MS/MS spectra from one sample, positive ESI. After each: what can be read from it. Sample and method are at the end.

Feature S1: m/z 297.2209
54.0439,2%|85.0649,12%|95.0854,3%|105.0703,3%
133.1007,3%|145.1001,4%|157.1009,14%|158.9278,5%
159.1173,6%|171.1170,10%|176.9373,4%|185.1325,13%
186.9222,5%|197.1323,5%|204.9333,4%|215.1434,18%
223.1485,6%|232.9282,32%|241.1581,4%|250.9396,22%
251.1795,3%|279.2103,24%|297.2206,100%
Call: Ion formula C21H29O+; adduct and structure open. A better scan would help confirm this. Retention 4.0 min.
Fragment ions: 85.0649 = C5H9O+ | 95.0854 = C7H11+ | 105.0703 = C8H9+ | 133.1007 = C10H13+ | 145.1001 = C11H13+ | 157.1009 = C12H13+ | 159.1173 = C12H15+ | 171.1170 = C13H15+ | 185.1325 = C14H17+ | 197.1323 = C15H17+ | 215.1434 = C15H19O+ (loss of C6H10) | 223.1485 = C17H19+ (loss of C4H10O) | 241.1581 = C17H21O+ (loss of C4H8) | 251.1795 = C19H23+ (loss of C2H6O) | 279.2103 = C21H27+ (loss of H2O) | 297.2206 = C21H29O+ precursor

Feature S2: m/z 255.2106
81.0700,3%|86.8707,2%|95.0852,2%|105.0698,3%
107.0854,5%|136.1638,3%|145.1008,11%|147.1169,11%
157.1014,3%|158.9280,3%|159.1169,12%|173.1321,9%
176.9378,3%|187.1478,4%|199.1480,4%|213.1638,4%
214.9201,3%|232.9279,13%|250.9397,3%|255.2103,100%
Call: Ion formula C19H27+; adduct and structure open. Retention 4.0 min.
Fragment ions: 81.0700 = C6H9+ | 95.0852 = C7H11+ | 105.0698 = C8H9+ | 107.0854 = C8H11+ | 145.1008 = C11H13+ | 147.1169 = C11H15+ | 157.1014 = C12H13+ (loss of C7H14) | 159.1169 = C12H15+ (loss of C7H12) | 173.1321 = C13H17+ (loss of C6H10) | 187.1478 = C14H19+ (loss of C5H8) | 199.1480 = C15H19+ (loss of C4H8) | 213.1638 = C16H21+ (loss of C3H6) | 255.2103 = C19H27+ precursor
Chance of each structure: Androsterone, CC12CCC3C(CCC4CC(O)CCC43C)C1CCC2=O as [M+H-2H2O]+: 0.27 | CC12C=CCC1C1C(O)CC3CC(O)CCC3(C)C1CC2 as [M+H-2H2O]+: 0.16 | CC12CCCCC1=CC=C1C2=CCC2(C)CCCC12 as [M+H]+: 0.04 | Cetadiol, CC12CCC3C(CC=C4CC(O)CCC43C)C1CC(O)C2 as [M+H-2H2O]+: 0.03 | none of these: 0.50

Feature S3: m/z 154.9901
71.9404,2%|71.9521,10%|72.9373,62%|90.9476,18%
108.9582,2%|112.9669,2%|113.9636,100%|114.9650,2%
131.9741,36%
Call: Reads as inorganic or metal-containing ion. Retention 4.0 min.

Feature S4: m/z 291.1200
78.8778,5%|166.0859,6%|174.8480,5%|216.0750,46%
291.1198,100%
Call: Tentative composition C14H20NaO5+. A better scan would help confirm this. Retention 4.0 min.
Fragment ions: 216.0750 = C11H13NaO3+• | 291.1198 = C14H20NaO5+ precursor

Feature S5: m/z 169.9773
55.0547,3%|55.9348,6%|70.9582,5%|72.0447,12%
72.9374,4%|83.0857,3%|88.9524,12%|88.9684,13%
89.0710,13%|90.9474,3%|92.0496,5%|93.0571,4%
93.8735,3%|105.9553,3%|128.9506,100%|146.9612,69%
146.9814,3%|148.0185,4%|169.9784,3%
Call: Reads as inorganic or metal-containing ion. Retention 4.1 min.

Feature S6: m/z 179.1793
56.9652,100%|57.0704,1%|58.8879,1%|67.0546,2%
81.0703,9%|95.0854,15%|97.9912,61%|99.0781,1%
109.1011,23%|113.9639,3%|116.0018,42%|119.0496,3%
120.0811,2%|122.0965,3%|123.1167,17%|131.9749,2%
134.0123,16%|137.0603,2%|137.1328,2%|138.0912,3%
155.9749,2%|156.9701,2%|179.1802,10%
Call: Ion formula C13H23+; adduct and structure open. Some main peaks are unassigned, so the spectrum may be mixed. Retention 4.2 min.

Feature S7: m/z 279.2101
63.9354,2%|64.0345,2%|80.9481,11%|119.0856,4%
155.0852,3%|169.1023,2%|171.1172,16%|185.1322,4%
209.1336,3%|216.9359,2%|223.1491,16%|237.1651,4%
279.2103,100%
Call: Tentative composition C21H27+. A better scan would help confirm this. Retention 4.2 min.

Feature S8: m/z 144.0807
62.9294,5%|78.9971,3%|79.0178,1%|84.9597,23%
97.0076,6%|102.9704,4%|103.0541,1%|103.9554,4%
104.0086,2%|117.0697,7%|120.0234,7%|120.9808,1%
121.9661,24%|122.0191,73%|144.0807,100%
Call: Reads as inorganic or metal-containing ion. A better scan would help confirm this. Retention 4.2 min.

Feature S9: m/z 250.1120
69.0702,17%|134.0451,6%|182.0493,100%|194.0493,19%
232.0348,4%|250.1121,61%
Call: Tentatively N-(3-methylbut-2-enyl)-2-methylsulfanyl-7H-purin-6-amine, CSc1nc(NCC=C(C)C)c2[nH]cnc2n1 (C11H15N5S, [M+H]+). Retention 4.2 min.
Fragment ions: 69.0702 = C5H9+ | 134.0451 = C5H4N5+ | 182.0493 = C6H8N5S+ (loss of C5H8) | 194.0493 = C7H8N5S+ (loss of C4H8) | 250.1121 = C11H16N5S+ precursor
Chance of each structure for C11H15N5S [M+H]+: N-(3-methylbut-2-enyl)-2-methylsulfanyl-7H-purin-6-amine, CSc1nc(NCC=C(C)C)c2[nH]cnc2n1: 0.62 | none of these: 0.38

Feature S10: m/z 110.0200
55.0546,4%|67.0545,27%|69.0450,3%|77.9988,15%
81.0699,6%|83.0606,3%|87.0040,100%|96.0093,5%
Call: Probably not a sample metabolite as such: magnesium adduct ion, MgC2H4N3O+. A better scan would help confirm this. Retention 4.4 min.

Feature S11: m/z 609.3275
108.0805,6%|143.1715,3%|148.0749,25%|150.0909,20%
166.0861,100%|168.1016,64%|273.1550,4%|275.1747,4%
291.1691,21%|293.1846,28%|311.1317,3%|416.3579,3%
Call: Likely formula C33H44N4O7 ([M+H]+, ion C33H45N4O7+). Retention 4.5 min.
Fragment ions: 108.0805 = C7H10N+ | 148.0749 = C9H10NO+ | 150.0909 = C9H12NO+ | 166.0861 = C9H12NO2+ | 168.1016 = C9H14NO2+ | 291.1691 = C16H23N2O3+ | 293.1846 = C16H25N2O3+
Chance of each structure for C33H44N4O7 [M+H]+: CCC1=C(C)C(Cc2[nH]c(Cc3[nH]c(CC4NC(=O)C(C)=C4CCO)c(C)c3CCC(=O)O)c(CCC(=O)O)c2C)NC1=O: 0.10 | none of these: 0.90

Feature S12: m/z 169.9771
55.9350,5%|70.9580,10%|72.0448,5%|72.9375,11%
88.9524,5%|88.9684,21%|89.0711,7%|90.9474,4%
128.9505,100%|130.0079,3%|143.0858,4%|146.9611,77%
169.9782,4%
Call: Reads as inorganic or metal-containing ion. Retention 4.5 min.

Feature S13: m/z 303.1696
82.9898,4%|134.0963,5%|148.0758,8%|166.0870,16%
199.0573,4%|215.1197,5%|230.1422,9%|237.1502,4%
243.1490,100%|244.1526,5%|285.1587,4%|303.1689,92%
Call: [M+H]+ of C17H22N2O3; a weak lead is CCC1=C(C)C(=O)NC1=Cc1[nH]c(C)c(CCC(=O)O)c1C or something close to it. Likely class: Tetrapyrroles and derivatives. Retention 4.6 min.
Fragment ions: 134.0963 = C9H12N+ | 148.0758 = C9H10NO+ | 166.0870 = C9H12NO2+ | 243.1490 = C15H19N2O+ (loss of C2H4O2) | 285.1587 = C17H21N2O2+ (loss of H2O) | 303.1689 = C17H23N2O3+ precursor
Chance of each structure for C17H22N2O3 [M+H]+: CCC1=C(C)C(=O)NC1=Cc1[nH]c(C)c(CCC(=O)O)c1C: 0.29 | CCC1=C(CC)C(=Cc2[nH]cc(CCC(=O)O)c2C)NC1=O: 0.05 | CCC1=C(C)C(=O)NC1=Cc1cc(C)c(CCCC(=O)O)[nH]1: 0.04 | none of these: 0.62

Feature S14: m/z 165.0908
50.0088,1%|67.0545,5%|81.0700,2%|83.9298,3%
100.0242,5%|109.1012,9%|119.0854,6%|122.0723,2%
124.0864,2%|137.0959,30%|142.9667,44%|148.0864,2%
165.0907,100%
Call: Ion formula C10H13O2+; adduct and structure open. Retention 4.6 min.
Fragment ions: 67.0545 = C5H7+ (loss of C5H6O2) | 81.0700 = C6H9+ (loss of C4H4O2) | 109.1012 = C8H13+ (loss of C2O2) | 119.0854 = C9H11+ (loss of CH2O2) | 137.0959 = C9H13O+ (loss of CO) | 165.0907 = C10H13O2+ precursor

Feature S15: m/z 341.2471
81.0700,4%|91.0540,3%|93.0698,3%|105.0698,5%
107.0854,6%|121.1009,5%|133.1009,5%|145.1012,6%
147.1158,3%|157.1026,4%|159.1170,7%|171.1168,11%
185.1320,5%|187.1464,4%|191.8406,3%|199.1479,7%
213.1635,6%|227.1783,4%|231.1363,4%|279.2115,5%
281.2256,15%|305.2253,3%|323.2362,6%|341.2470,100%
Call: Likely formula C23H36O4 ([M+H-2H2O]+, ion C23H33O2+). Retention 4.6 min.
Fragment ions: 81.0700 = C6H9+ | 91.0540 = C7H7+ | 93.0698 = C7H9+ | 105.0698 = C8H9+ | 107.0854 = C8H11+ | 121.1009 = C9H13+ | 133.1009 = C10H13+ | 145.1012 = C11H13+ | 147.1158 = C11H15+ | 159.1170 = C12H15+ | 171.1168 = C13H15+ | 185.1320 = C14H17+ | 199.1479 = C15H19+ | 213.1635 = C16H21+ | 227.1783 = C17H23+ | 281.2256 = C21H29+ (loss of C2H4O2) | 305.2253 = C23H29+ (loss of 2 H2O) | 323.2362 = C23H31O+ (loss of H2O) | 341.2470 = C23H33O2+ precursor
Chance of each structure for C23H36O4 [M+H-2H2O]+: CC(CC(=O)O)C1CCC2C3C=CC4CC(O)CCC4(C)C3CC(O)C12C: 0.08 | CC(CC(=O)O)C1C=CC2C3C(O)CC4CC(O)CCC4(C)C3CCC12C (in silico): 0.03 | none of these: 0.89

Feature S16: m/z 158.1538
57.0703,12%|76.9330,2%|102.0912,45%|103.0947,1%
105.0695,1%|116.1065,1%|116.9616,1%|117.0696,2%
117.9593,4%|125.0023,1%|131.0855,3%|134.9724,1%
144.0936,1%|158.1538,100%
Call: Likely formula C9H19NO ([M+H]+, ion C9H20NO+). A better scan would help confirm this. Retention 4.6 min.
Fragment ions: 57.0703 = C4H9+ | 102.0912 = C5H12NO+ (loss of C4H8) | 158.1538 = C9H20NO+ precursor

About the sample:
Source: Rattus
Acquired on: Q Exactive
Preparation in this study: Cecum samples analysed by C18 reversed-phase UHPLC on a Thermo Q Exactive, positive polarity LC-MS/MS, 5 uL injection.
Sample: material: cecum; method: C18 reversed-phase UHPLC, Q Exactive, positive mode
Project: SEED - Rat Cecum
Keywords: SEED, CMI, rat, cecum
MassIVE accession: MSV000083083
